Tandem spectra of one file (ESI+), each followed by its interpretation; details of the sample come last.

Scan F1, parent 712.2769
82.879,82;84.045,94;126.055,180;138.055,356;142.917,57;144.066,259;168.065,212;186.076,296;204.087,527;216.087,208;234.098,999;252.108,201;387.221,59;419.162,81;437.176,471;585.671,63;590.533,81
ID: Formula candidates: C28H46N3O18+ (82% of fragment height). Fragments with one fitting formula: 168.065 C8H10NO3+, 144.066 C6H10NO3+, 138.055 C7H8NO2+, 126.055 C6H8NO2+. tR 2.3 min.

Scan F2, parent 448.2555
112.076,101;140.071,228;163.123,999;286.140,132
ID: Formula candidates: C22H34N5O5+ (90% of fragment height). Fragments with one fitting formula: 163.123 C10H15N2+, 140.071 C7H10NO2+, 112.076 C6H10NO+. tR 2.3 min.

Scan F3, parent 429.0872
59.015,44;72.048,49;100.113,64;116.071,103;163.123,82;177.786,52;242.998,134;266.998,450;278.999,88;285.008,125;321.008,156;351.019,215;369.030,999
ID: Fragments with one fitting formula: 163.123 C10H15N2+, 116.071 C5H10NO2+. tR 2.3 min.

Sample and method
Species named by the depositors: Viridiplantae
Mass spectrometer: Orbitrap Fusion
Setting: botanical garden, adult live plants
Study: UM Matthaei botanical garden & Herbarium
